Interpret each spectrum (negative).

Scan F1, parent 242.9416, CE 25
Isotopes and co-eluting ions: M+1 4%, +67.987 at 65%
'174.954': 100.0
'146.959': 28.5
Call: Reads as inorganic or metal-containing ion. This scan alone may not settle the call. Retention time: 3.8 min.

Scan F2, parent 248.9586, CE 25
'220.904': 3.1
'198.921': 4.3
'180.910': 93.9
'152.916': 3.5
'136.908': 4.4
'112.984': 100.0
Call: Best ion formula, uncertain: C10H2O6P-. May be an in-source fragment. Much of the strong signal is not assigned to this ion. The spectrum may be mixed. Retention time: 3.8 min.

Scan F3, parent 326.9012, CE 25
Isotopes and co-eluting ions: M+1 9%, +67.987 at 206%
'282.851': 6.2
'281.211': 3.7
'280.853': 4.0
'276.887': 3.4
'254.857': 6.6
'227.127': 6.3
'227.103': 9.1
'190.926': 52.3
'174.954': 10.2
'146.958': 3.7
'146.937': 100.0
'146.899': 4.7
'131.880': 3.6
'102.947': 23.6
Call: Reads as inorganic or metal-containing ion. Retention time: 3.8 min.

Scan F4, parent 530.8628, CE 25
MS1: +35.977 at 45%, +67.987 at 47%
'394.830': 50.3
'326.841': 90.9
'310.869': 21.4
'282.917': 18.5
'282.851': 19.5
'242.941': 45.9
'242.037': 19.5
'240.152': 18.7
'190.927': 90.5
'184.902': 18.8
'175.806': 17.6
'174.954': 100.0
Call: Reads as inorganic or metal-containing ion. Retention time: 3.8 min.

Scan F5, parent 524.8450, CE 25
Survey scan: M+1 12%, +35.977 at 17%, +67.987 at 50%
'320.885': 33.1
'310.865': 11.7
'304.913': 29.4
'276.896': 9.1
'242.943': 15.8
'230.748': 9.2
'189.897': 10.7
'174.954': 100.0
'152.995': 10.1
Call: Reads as inorganic or metal-containing ion. Retention time: 3.8 min.

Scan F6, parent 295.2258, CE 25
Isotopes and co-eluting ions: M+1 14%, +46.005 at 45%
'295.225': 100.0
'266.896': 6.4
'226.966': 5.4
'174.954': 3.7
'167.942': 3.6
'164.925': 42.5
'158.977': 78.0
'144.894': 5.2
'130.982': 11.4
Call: Reads as inorganic or metal-containing ion. Retention time: 3.9 min.

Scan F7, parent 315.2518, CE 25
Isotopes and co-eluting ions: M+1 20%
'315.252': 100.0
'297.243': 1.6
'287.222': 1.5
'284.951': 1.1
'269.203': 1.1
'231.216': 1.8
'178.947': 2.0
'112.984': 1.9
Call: Best ion formula, uncertain: C18H35O4-. This scan alone may not settle the call. Retention time: 3.9 min.

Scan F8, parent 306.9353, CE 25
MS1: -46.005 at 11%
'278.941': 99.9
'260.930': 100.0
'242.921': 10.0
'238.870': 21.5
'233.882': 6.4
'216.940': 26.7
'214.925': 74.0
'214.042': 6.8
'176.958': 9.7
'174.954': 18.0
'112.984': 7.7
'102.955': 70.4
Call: Reads as inorganic or metal-containing ion. Retention time: 3.9 min.

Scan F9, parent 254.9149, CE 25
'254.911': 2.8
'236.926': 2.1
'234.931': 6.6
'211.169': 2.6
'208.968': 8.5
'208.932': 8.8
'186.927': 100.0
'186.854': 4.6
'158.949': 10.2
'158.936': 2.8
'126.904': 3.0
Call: Reads as inorganic or metal-containing ion. The spectrum may be mixed. Retention time: 3.9 min.

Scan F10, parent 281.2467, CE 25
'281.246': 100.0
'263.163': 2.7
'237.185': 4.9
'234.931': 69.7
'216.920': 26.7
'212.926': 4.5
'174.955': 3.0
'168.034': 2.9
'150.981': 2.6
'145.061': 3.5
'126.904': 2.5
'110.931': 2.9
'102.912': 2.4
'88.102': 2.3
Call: Reads as inorganic or metal-containing ion. The spectrum may be mixed. Retention time: 3.9 min.

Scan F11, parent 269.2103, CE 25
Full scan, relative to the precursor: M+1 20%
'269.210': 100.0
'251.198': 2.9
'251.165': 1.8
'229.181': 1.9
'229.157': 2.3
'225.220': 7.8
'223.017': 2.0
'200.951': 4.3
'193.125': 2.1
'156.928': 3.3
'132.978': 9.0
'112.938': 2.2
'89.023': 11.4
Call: Best ion formula, uncertain: C16H29O3-. This scan alone may not settle the call. Retention time: 4.0 min.

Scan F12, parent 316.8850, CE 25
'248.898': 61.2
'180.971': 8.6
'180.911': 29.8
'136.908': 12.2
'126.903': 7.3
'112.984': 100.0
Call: Reads as inorganic or metal-containing ion. The spectrum may be mixed. Retention time: 4.0 min.

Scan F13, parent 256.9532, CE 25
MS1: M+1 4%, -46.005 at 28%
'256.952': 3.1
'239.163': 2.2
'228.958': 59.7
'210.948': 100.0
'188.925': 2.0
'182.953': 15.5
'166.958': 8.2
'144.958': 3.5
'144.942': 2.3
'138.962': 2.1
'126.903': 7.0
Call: Reads as inorganic or metal-containing ion. Retention time: 4.0 min.

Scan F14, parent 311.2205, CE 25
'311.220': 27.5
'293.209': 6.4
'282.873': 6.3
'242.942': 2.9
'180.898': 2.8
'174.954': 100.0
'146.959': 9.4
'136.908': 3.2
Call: Best ion formula, uncertain: C18H31O4-. Much of the strong signal is not assigned to this ion. The spectrum may be mixed. Retention time: 4.0 min.

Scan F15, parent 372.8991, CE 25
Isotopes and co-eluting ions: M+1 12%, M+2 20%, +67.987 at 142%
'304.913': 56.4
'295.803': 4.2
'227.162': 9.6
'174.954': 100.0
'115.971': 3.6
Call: Reads as inorganic or metal-containing ion. This scan alone may not settle the call. Retention time: 4.0 min.

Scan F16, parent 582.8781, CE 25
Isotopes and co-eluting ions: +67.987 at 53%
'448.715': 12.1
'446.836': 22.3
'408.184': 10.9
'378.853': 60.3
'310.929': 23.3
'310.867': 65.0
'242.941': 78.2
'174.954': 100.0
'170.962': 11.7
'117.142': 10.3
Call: Reads as inorganic or metal-containing ion. Retention time: 4.0 min.

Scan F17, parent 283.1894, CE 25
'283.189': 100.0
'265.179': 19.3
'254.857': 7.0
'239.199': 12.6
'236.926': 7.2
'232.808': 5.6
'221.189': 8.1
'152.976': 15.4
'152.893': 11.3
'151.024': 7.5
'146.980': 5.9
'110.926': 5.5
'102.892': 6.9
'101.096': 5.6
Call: Best ion formula, uncertain: C16H27O4-. Retention time: 4.0 min.

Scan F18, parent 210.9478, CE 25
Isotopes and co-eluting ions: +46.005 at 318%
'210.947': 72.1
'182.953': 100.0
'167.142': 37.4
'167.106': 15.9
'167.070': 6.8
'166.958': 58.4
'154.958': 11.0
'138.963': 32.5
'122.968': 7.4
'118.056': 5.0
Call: Reads as inorganic or metal-containing ion. Retention time: 4.0 min.

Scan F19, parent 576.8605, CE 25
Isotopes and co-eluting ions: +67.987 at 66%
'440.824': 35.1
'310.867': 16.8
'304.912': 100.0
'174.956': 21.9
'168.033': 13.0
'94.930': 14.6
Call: Reads as inorganic or metal-containing ion. Retention time: 4.0 min.

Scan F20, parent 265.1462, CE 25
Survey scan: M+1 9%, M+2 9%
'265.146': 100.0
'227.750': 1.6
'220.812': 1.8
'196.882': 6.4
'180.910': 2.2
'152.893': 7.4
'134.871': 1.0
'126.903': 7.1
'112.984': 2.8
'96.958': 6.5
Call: Reads as inorganic or metal-containing ion. Retention time: 4.0 min.

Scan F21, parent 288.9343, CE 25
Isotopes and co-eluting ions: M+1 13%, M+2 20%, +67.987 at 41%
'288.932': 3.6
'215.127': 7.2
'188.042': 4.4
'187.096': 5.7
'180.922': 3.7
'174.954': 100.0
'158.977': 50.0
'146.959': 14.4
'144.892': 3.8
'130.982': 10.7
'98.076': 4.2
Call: Reads as inorganic or metal-containing ion. Retention time: 4.1 min.

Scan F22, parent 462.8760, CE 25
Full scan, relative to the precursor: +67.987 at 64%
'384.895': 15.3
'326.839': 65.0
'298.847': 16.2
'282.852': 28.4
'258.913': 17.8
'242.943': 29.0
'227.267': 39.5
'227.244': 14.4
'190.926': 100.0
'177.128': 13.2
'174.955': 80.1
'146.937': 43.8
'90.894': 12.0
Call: Reads as inorganic or metal-containing ion. Retention time: 4.1 min.

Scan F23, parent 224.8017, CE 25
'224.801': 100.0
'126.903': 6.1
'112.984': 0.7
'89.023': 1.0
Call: Reads as inorganic or metal-containing ion. This scan alone may not settle the call. Retention time: 4.1 min.

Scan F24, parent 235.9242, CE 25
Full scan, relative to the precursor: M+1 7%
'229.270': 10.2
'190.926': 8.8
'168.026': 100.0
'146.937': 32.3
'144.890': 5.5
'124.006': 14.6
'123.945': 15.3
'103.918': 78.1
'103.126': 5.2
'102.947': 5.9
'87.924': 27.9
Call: Reads as inorganic or metal-containing ion. Retention time: 4.1 min.

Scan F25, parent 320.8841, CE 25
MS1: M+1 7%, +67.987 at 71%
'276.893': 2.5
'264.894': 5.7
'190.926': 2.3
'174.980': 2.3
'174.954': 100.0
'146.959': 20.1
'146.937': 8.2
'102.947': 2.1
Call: Reads as inorganic or metal-containing ion. Retention time: 4.1 min.

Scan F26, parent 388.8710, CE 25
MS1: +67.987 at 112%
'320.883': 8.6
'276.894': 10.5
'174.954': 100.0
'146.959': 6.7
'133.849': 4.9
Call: Reads as inorganic or metal-containing ion. Retention time: 4.1 min.

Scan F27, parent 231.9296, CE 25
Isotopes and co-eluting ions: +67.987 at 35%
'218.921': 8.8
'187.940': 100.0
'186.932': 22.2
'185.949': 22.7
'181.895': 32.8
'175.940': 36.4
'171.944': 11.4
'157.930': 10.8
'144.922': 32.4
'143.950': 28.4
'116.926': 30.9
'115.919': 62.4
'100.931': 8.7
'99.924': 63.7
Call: Reads as inorganic or metal-containing ion. Retention time: 4.1 min.

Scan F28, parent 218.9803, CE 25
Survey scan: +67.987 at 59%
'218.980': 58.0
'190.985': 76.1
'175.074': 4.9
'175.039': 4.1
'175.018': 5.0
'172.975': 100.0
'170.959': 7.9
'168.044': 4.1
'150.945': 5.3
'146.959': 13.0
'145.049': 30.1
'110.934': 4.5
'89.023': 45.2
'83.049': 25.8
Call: Reads as inorganic or metal-containing ion. Retention time: 4.1 min.

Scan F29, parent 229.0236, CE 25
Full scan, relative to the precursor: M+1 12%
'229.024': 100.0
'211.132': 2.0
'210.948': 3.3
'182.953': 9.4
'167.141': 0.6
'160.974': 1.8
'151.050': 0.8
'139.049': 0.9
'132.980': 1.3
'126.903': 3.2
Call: Reads as inorganic or metal-containing ion. Retention time: 4.1 min.

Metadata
Sample origin: Mus musculus
Acquired on: Thermo Q Exactive Plus Orbitrap
Time: 16 weeks
Material: liver
Treatment: high-fat diet
Genotype: LBP overexpression knock-in (LBP KI/KI)
Method: negative mode, reversed phase C18
Sample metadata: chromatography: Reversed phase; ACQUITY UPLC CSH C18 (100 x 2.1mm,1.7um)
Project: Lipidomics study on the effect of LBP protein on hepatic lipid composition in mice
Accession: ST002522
